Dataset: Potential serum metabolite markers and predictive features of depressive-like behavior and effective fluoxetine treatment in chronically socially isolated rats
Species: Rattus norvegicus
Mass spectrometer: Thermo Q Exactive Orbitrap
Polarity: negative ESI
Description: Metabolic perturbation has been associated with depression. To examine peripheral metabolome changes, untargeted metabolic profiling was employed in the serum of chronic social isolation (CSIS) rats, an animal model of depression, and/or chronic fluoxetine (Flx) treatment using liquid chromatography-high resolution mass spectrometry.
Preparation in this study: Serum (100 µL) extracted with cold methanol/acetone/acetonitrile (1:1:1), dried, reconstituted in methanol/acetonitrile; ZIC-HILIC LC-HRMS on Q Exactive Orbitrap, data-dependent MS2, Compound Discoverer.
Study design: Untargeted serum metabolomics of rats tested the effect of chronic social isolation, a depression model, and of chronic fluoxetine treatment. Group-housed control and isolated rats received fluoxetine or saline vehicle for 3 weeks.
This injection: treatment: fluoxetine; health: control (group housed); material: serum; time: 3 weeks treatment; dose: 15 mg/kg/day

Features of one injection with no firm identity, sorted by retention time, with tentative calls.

{"id": "S1", "energy": 53, "rt_seconds": 95, "precursor_mz": 153.0203, "precursor_charge": "1-", "peak_list": [[65.0396, 335, "C5H5- loss of C2O4"], [67.0189, 285, "C4H3O- loss of C3H2O3"], [91.0196, 190], [109.0309, 999], [135.0102, 286], [153.0206, 852, "precursor"]]}
Result: C7H5O4-; most likely C7H6O4 as [M-H]-. No structure assigned.
Chance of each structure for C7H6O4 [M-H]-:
- 13% 3,5-dihydroxybenzoic acid, O=C(O)c1cc(O)cc(O)c1
- 8% 2,4-Dihydroxybenzoic acid, O=C(O)c1ccc(O)cc1O
- 7% 2,6-Dihydroxybenzoic acid, O=C(O)c1c(O)cccc1O
- 72% something else

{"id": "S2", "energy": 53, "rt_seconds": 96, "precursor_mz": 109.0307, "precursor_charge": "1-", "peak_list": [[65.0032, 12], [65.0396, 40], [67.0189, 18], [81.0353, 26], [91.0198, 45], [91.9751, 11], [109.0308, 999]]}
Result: Mass differences fit H2O to 91.0198, CO to 81.0353. No confident formula. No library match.

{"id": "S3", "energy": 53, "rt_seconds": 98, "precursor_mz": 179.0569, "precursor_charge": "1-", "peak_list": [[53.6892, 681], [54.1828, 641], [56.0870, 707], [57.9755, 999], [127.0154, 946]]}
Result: Ion formula probably C7H7N4O2-. Another ion of the same compound would help confirm this. Much of the strong signal is not assigned to this ion.

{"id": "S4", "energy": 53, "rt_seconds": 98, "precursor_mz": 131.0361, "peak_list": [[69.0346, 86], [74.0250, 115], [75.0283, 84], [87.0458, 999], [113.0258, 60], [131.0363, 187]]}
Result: Ion formula probably C6H3N4-. The call may need more than this one scan.

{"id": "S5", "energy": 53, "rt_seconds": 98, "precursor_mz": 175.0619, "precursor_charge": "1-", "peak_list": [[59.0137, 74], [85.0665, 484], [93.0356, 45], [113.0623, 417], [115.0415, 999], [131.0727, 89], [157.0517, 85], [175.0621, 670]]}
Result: Mass differences fit C2H4O2 to 115.0415. No confident formula. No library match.

{"id": "S6", "energy": 53, "rt_seconds": 98, "precursor_mz": 239.9974, "precursor_charge": "1-", "peak_list": [[131.0389, 62], [132.0469, 43, "C8H6NO-"], [159.0337, 69], [160.0416, 999, "C9H6NO2- loss of SO3"], [239.9977, 137, "precursor"]]}
Result: Ion formula probably C9H6NO5S-.

{"id": "S7", "energy": 53, "rt_seconds": 99, "precursor_mz": 343.0855, "precursor_charge": "1-", "peak_list": [[79.9577, 999], [121.0672, 98, "C8H9O-"], [136.0541, 57], [149.0618, 410, "C9H9O2-"], [150.0697, 67], [219.1395, 219, "C14H19O2-"], [229.0181, 232, "C9H9O5S-"], [343.0859, 380, "precursor"]]}
Result: C15H19O7S-; most likely C15H20O7S as [M-H]-. No structure assigned.
Chance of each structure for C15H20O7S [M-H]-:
- 50% gamma-CEHC sulfate, Cc1c(OS(=O)(=O)O)cc2c(c1C)OC(C)(CCC(=O)O)CC2
- 50% something else

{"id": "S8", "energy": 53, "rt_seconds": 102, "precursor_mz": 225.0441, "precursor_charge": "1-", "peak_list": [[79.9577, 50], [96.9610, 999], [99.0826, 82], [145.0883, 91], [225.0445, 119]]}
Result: Likely inorganic or metal-containing ion.

{"id": "S9", "energy": 53, "rt_seconds": 105, "precursor_mz": 173.9874, "peak_list": [[66.0349, 52, "C4H4N-"], [94.0307, 999, "C5H4NO- loss of SO3"], [173.9874, 147, "precursor"]]}
Result: C5H4NO4S-; most likely C5H5NO4S as [M-H]-. No structure assigned.
Chance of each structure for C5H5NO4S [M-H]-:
- 7% furan-2-ylmethylidenesulfamic acid, O=S(=O)(O)N=Cc1ccco1
- 5% 2-oxopyridine-1-sulfonic acid, O=c1ccccn1S(=O)(=O)O
- 88% something else

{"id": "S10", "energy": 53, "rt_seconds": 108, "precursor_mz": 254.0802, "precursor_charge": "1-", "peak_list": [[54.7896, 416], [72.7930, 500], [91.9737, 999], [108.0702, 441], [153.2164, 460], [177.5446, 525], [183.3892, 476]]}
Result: Composition C9H17ClNO5-; not identified further. A better scan would help confirm this. Much of the strong signal is not assigned to this ion.

{"id": "S11", "energy": 53, "rt_seconds": 109, "precursor_mz": 204.9817, "precursor_charge": "1-", "peak_list": [[69.0347, 73, "C4H5O-"], [79.9577, 215], [124.0182, 51], [125.0258, 999, "C6H5O3- loss of SO3"], [204.9815, 216, "precursor"]]}
Result: Ion formula probably C6H5O6S-.
Chance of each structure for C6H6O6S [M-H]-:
- 30% 3-Hydroxy-2-methyl-4-pyrone sulfate, Cc1occc(=O)c1OS(=O)(=O)O
- 70% something else

{"id": "S12", "energy": 53, "rt_seconds": 109, "precursor_mz": 188.0935, "peak_list": [[57.0345, 53, "C3H5O-"], [58.0296, 999, "C2H4NO-"], [79.9577, 132], [91.9764, 62], [108.0467, 194, "C6H6NO- loss of C2H8O3"], [128.0732, 74], [144.1041, 84, "C7H14NO2- loss of CO2"], [146.0835, 210, "C6H12NO3- loss of C2H2O"], [170.0832, 265, "C8H12NO3- loss of H2O"], [188.0934, 446, "precursor"]]}
Result: C8H14NO4-; most likely C8H15NO4 as [M-H]-. No structure assigned.

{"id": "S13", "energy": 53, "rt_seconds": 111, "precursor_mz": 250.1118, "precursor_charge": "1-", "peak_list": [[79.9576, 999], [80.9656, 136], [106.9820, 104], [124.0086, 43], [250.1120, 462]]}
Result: Reads as calcium adduct ion (CaC12H20NO2-).

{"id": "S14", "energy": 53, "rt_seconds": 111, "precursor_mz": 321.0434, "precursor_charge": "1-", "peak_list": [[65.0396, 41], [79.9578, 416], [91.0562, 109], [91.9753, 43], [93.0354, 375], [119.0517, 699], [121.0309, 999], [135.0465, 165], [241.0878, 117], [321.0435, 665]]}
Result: Composition C15H13O6S-; not identified further.

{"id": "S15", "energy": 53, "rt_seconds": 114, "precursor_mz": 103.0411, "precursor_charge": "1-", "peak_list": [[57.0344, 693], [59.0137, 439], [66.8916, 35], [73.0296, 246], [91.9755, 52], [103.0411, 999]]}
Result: No confident formula. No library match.

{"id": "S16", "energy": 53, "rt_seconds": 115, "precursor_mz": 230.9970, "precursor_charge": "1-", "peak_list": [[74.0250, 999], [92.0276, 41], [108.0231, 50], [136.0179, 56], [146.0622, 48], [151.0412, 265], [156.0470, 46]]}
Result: Ion formula probably C8H7O6S-. Much of the strong signal is not assigned to this ion. The spectrum may be mixed.

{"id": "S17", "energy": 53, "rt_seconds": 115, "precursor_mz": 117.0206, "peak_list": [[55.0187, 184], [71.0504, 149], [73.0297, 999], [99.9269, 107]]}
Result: No confident formula. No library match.

{"id": "S18", "energy": 53, "rt_seconds": 115, "precursor_mz": 73.0296, "peak_list": [[53.1235, 19], [55.0188, 176, "C3H3O- loss of H2O"], [63.3614, 21], [73.0297, 999, "precursor"]]}
Result: Ion formula probably C3H5O2-. A better scan would help confirm this.
Chance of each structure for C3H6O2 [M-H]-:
- 16% propionate, CCC(=O)O
- 6% Hydroxyacetone, CC(=O)CO
- 78% something else

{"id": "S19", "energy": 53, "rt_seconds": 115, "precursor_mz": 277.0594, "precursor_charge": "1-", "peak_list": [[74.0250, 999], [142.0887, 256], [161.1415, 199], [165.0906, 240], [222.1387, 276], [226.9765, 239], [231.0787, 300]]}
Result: Ion formula probably C7H17O9S-. A better scan would help confirm this. Much of the strong signal is not assigned to this ion.

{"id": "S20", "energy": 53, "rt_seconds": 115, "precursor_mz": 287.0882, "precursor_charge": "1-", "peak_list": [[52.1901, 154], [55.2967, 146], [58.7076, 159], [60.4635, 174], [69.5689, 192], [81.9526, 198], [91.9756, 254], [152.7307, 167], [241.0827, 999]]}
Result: Ion formula probably C11H15N2O7-.

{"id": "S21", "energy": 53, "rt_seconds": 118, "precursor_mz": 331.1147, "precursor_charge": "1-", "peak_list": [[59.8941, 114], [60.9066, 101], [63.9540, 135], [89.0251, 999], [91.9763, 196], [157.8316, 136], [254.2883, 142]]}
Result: Tentative formulas, best first: C11H24O9P- 0.14; C13H19N2O8- 0.12. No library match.

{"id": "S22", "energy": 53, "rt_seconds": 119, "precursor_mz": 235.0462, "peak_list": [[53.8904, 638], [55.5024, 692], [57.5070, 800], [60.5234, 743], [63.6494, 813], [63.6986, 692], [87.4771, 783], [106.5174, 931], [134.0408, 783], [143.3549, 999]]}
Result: Composition C8H11O8-; not identified further. A better scan would help confirm this. Much of the strong signal is not assigned to this ion.

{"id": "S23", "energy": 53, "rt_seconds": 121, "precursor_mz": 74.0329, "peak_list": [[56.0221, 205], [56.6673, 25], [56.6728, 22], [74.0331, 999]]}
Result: Ion formula probably C3H5O2-. The selected precursor is its M+1 isotope peak.

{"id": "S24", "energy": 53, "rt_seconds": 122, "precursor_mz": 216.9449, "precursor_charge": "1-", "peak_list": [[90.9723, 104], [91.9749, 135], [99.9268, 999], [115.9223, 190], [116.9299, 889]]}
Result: Likely inorganic or metal-containing ion.

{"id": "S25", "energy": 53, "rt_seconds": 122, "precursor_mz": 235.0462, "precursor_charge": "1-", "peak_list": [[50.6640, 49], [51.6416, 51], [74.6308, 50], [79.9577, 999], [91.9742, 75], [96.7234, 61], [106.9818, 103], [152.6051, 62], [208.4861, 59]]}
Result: Composition C8H11O8-; not identified further. A better scan would help confirm this. Much of the strong signal is not assigned to this ion.

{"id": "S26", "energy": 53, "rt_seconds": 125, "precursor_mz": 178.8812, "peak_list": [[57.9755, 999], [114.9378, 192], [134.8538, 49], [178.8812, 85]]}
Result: Likely inorganic or metal-containing ion. A better scan would help confirm this.

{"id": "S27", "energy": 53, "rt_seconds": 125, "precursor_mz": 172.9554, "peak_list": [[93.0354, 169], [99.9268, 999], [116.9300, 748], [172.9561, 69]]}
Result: Likely inorganic or metal-containing ion.

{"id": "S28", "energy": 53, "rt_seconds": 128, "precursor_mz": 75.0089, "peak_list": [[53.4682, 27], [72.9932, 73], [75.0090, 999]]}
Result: Composition C2H3O3-; not identified further. A better scan would help confirm this.

{"id": "S29", "energy": 53, "rt_seconds": 128, "precursor_mz": 250.0722, "precursor_charge": "1-", "peak_list": [[71.0138, 81, "C3H3O2-"], [88.0411, 999, "C3H6NO2-"], [96.9496, 71], [115.0054, 186], [132.0313, 575, "C4H6NO4-"], [224.1729, 72]]}
Result: Likely Phenylacetylaspartic acid, O=C(O)CC(NC(=O)Cc1ccccc1)C(=O)O (C12H13NO5, [M-H]-). Likely class: Carboxylic acids and derivatives.
Chance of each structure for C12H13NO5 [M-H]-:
- 84% Phenylacetylaspartic acid, O=C(O)CC(NC(=O)Cc1ccccc1)C(=O)O
- 16% something else

{"id": "S30", "energy": 53, "rt_seconds": 128, "precursor_mz": 324.0005, "precursor_charge": "1-", "peak_list": [[79.9578, 527], [167.0553, 328], [202.0337, 592, "C11H8NOS-"], [210.0573, 517, "C13H8NO2-"], [229.0209, 999, "C12H7NO2S-•"], [244.0446, 730, "C13H10NO2S- loss of SO3"], [324.0014, 661, "precursor"]]}
Result: Ion formula probably C13H10NO5S2-.

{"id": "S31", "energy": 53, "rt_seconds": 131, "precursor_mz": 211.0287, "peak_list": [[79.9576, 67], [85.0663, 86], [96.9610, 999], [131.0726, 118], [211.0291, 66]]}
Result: Likely inorganic or metal-containing ion.

{"id": "S32", "energy": 53, "rt_seconds": 131, "precursor_mz": 216.9815, "peak_list": [[60.9178, 85], [89.8978, 94], [93.0354, 999, "C6H5O-"], [107.0514, 221], [133.1719, 86], [137.0257, 384, "C7H5O3- loss of SO3"]]}
Result: Ion formula probably C7H5O6S-.

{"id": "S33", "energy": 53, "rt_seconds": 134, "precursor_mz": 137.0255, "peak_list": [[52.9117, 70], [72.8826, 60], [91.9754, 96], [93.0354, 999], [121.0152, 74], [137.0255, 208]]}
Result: Mass differences fit CO2 to 93.0354. No confident formula. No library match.

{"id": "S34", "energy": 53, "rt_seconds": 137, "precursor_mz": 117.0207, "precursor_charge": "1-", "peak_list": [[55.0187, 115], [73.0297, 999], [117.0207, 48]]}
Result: No confident formula. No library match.
